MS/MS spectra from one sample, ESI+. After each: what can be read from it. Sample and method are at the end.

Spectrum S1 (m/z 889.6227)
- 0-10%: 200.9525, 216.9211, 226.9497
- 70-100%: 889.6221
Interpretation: Best ion formula, uncertain: C46H90NaO14+. This scan alone may not settle the call. tR 576 s.

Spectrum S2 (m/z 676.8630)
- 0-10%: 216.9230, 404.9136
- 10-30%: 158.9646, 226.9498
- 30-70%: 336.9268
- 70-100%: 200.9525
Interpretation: Reads as inorganic or metal-containing ion. Confidence 0.80. tR 578 s.

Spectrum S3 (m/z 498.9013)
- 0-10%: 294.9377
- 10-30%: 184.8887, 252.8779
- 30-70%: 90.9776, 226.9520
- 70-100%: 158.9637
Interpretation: Reads as salt cluster ion (C7H3O10F6Na6+). Confidence 0.96. tR 581 s.

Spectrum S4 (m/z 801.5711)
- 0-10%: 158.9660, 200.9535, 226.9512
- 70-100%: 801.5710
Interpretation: Best ion formula, uncertain: C42H82NaO12+. This ion alone may not settle the call. tR 582 s.

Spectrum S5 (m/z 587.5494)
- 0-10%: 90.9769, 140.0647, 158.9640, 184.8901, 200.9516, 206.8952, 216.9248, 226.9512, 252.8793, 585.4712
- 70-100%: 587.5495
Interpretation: Reads as inorganic or metal-containing ion. Confidence 0.80. tR 582 s.

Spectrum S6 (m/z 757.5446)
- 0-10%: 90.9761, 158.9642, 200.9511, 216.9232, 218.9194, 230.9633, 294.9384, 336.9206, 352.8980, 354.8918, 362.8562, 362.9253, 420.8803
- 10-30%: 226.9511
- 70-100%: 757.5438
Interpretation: Best ion formula, uncertain: C40H78NaO11+. This ion alone may not settle the call. tR 586 s.

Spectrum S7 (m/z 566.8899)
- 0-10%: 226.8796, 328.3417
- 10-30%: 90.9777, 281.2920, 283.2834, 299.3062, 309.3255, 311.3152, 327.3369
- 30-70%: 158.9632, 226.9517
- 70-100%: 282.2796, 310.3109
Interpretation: Reads as salt cluster ion (C8O8F12Na5+). Confidence 0.82. tR 586 s.

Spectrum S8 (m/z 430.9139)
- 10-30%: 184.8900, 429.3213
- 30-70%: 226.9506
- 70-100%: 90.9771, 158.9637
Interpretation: Reads as salt cluster ion (C6H6O12Na7+). Confidence 0.84. tR 589 s.

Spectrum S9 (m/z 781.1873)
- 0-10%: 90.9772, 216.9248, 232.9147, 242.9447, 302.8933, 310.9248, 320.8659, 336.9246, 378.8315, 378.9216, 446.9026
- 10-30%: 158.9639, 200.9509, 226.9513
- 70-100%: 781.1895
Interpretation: Reads as siloxane background ion. This scan alone may not settle the call. Confidence 0.93. tR 590 s.

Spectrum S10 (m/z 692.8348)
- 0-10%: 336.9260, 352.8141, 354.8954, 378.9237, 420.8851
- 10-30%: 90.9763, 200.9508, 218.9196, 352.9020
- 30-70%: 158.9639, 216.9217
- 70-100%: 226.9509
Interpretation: Reads as inorganic or metal-containing ion. Confidence 0.80. tR 593 s.

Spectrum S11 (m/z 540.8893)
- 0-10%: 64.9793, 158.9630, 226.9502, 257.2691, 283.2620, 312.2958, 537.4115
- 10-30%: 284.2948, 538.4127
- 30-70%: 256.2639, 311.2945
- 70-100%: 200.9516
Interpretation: Reads as inorganic or metal-containing ion. Confidence 0.80. tR 600 s.

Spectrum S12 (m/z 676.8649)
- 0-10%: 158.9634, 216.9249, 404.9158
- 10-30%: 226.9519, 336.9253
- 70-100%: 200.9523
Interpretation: Reads as inorganic or metal-containing ion. Confidence 0.80. tR 610 s.

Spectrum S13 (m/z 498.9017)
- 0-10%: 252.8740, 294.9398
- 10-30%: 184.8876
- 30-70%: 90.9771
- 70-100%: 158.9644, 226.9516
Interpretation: Reads as salt cluster ion (C7H3O10F6Na6+). Confidence 0.96. tR 612 s.

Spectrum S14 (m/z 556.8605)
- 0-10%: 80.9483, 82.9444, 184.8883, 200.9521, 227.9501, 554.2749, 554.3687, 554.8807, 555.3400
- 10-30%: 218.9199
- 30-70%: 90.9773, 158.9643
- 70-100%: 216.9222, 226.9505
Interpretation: Reads as inorganic or metal-containing ion. Confidence 0.80. tR 614 s.

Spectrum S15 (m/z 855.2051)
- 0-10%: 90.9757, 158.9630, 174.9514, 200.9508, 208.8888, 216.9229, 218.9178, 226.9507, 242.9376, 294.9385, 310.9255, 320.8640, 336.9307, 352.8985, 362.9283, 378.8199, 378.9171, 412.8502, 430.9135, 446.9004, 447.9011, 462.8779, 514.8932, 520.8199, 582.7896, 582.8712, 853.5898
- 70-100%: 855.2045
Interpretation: Reads as siloxane background ion. This scan alone may not settle the call. Confidence 0.84. tR 614 s.

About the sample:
Source given for the study: Marine Sediment
Instrument: impact
Sample metadata: material: marine reef sediment; method: C18 RP-UHPLC, positive mode, Bruker maXis Impact; extract: 50% methanol
Title: SEED Sediment Samples Dec 2018
